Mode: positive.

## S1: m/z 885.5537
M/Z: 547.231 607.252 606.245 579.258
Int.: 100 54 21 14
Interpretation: Tentatively Pheophytin-b, C=Cc1c(C)c2cc3nc(c4c5[nH]c(cc6nc(cc1[nH]2)C(C=O)=C6CC)c(C)c5C(=O)C4C(=O)OC)C(CCC(=O)OCC=C(C)CCCC(C)CCCC(C)CCCC(C)C)C3C or a related isomer (C55H72N4O6, [M+H]+). (p = 0.67). tR 11.7 min.
Possible structures for C55H72N4O6 [M+H]+ (probability): Pheophytin-b, C=Cc1c(C)c2cc3nc(c4c5[nH]c(cc6nc(cc1[nH]2)C(C=O)=C6CC)c(C)c5C(=O)C4C(=O)OC)C(CCC(=O)OCC=C(C)CCCC(C)CCCC(C)CCCC(C)C)C3C (0.67) | not listed (0.33)

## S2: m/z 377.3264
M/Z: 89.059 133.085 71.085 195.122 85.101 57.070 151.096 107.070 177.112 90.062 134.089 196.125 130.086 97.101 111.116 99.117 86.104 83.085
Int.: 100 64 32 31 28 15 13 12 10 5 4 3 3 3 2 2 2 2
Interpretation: Tentatively 2-[2-[2-(2-tridecoxyethoxy)ethoxy]ethoxy]ethanol, CCCCCCCCCCCCCOCCOCCOCCOCCO or a related isomer (C21H44O5, [M+H]+). (p = 0.58). tR 10.3 min.
Possible structures for C21H44O5 [M+H]+ (probability): 2-[2-[2-(2-tridecoxyethoxy)ethoxy]ethoxy]ethanol, CCCCCCCCCCCCCOCCOCCOCCOCCO (0.58) | not listed (0.42)

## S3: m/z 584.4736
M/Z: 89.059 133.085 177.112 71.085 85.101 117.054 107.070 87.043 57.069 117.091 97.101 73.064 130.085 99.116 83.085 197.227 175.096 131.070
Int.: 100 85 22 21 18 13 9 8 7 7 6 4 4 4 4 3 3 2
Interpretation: Tentatively CCCCCCCCCCCCCCOCCOCCOCCOCCOCCOCCOCCOCCO or a related isomer (C30H62O9, [M+NH4]+). (p = 0.56). tR 10.7 min.
Possible structures for C30H62O9 [M+NH4]+ (probability): CCCCCCCCCCCCCCOCCOCCOCCOCCOCCOCCOCCOCCO (0.56) | not listed (0.44)

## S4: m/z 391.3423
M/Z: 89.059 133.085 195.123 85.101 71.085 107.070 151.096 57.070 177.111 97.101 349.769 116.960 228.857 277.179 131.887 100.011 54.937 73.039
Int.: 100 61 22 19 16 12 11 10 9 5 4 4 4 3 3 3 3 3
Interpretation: Tentatively 2-[2-[2-(2-tetradecoxyethoxy)ethoxy]ethoxy]ethanol, CCCCCCCCCCCCCCOCCOCCOCCOCCO or a related isomer (C22H46O5, [M+H]+). Likely class: Organooxygen compounds. (p = 0.64). tR 10.7 min.
Possible structures for C22H46O5 [M+H]+ (probability): 2-[2-[2-(2-tetradecoxyethoxy)ethoxy]ethoxy]ethanol, CCCCCCCCCCCCCCOCCOCCOCCOCCO (0.64) | not listed (0.36)

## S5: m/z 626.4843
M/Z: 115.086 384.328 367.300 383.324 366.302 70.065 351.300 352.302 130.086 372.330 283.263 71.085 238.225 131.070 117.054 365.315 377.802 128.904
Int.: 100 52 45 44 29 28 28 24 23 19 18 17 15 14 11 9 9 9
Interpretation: Composition C32H68NO10+; not identified further. A better scan would help confirm this. tR 11.0 min.

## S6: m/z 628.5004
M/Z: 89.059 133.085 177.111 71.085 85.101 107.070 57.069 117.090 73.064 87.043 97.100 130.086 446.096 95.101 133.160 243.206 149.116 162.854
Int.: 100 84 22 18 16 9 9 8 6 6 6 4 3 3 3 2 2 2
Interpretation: Likely formula C32H66O10 ([M+NH4]+, ion C32H70NO10+). Likely class: Organooxygen compounds. (p = 0.96). tR 10.6 min.
Possible structures for C32H66O10 [M+NH4]+ (probability): CCCCCCCCCCCCCCOCCOCCOCCOCCOCCOCCOCCOCCOCCO (0.30) | not listed (0.70)

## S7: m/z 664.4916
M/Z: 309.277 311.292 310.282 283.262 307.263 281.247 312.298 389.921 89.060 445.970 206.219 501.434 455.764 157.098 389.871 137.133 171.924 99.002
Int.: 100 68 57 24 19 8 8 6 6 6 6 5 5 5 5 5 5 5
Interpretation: Best ion formula, uncertain: C35H71NO8P+. Likely class: Glycerophospholipids. (p = 0.67). tR 12.1 min.

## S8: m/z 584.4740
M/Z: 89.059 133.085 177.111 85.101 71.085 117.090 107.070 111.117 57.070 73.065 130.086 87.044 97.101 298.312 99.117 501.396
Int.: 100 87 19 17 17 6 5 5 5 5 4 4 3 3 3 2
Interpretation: Tentatively CCCCCCCCCCCCCCOCCOCCOCCOCCOCCOCCOCCOCCO or a related isomer (C30H62O9, [M+NH4]+). (p = 0.53). tR 11.9 min.
Possible structures for C30H62O9 [M+NH4]+ (probability): CCCCCCCCCCCCCCOCCOCCOCCOCCOCCOCCOCCOCCO (0.35) | not listed (0.65)

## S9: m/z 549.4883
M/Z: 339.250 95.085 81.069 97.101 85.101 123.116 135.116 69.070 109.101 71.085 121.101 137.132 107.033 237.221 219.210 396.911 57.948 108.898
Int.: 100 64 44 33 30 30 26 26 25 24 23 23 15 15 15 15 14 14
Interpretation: Best ion formula, uncertain: C35H65O4+. (p = 0.81). tR 12.1 min.

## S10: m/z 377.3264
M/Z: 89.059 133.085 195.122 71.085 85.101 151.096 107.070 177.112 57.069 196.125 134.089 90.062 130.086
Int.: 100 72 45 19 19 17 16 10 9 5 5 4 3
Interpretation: Tentatively 2-[2-[2-(2-tridecoxyethoxy)ethoxy]ethoxy]ethanol, CCCCCCCCCCCCCOCCOCCOCCOCCO or a related isomer (C21H44O5, [M+H]+). (p = 0.58). tR 10.4 min.
Possible structures for C21H44O5 [M+H]+ (probability): 2-[2-[2-(2-tridecoxyethoxy)ethoxy]ethoxy]ethanol, CCCCCCCCCCCCCOCCOCCOCCOCCO (0.58) | not listed (0.42)

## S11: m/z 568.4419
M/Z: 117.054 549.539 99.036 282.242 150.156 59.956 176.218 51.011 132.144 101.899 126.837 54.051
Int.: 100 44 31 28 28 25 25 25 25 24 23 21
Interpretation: Composition C29H62NO9+; not identified further. A better scan would help confirm this. tR 10.9 min.

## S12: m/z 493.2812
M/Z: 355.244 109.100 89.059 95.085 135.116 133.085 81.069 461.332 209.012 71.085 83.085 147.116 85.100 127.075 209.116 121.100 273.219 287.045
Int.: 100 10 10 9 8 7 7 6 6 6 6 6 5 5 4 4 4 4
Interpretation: Likely formula C22H46O8S ([M+Na]+, ion C22H46NaO8S+). A better scan would help confirm this. (p = 0.81). tR 11.8 min.

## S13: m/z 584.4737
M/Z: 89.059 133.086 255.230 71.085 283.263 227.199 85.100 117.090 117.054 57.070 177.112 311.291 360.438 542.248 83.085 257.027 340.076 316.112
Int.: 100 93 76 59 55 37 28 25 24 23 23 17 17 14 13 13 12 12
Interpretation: Tentatively CCCCCCCCCCCCCCOCCOCCOCCOCCOCCOCCOCCOCCO or a related isomer (C30H62O9, [M+NH4]+). (p = 0.52). tR 10.5 min.
Possible structures for C30H62O9 [M+NH4]+ (probability): CCCCCCCCCCCCOCC(C)OCC(C)OCCOCCOCCOCCOCCOCCO (0.21) | CCCCCCCCCCCCCCOCCOCCOCCOCCOCCOCCOCCOCCO (0.09) | not listed (0.70)

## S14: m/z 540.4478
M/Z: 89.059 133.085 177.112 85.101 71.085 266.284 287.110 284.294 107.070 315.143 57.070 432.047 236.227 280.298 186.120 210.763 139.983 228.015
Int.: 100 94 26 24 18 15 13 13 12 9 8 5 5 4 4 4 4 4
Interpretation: Tentatively CCCCCCCCCCCCCCOCCOCCOCCOCCOCCOCCOCCO or a related isomer (C28H58O8, [M+NH4]+). Likely class: Organooxygen compounds. (p = 0.52). tR 11.9 min.
Possible structures for C28H58O8 [M+NH4]+ (probability): CCCCCCCCCCCCCCOCCOCCOCCOCCOCCOCCOCCO (0.31) | not listed (0.69)

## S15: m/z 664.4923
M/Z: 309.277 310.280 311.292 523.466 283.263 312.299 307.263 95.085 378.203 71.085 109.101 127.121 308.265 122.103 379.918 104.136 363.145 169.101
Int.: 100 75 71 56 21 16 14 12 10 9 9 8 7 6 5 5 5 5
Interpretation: By mass alone: 109.101 C8H13+, 95.085 C7H11+, 71.085 C5H11+. tR 12.2 min.

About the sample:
Source given for the study: environmental samples
Instrument: LTQ Orbitrap Elite
Preparation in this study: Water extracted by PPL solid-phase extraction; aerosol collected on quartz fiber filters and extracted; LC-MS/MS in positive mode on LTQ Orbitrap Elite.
Extract: PPL solid-phase extraction
Setting: river water (Tijuana River)
Latitude and longitude as deposited: 32.55 N, 117.08 W
Material: seawater or river water
Site: Tijuana River
Method: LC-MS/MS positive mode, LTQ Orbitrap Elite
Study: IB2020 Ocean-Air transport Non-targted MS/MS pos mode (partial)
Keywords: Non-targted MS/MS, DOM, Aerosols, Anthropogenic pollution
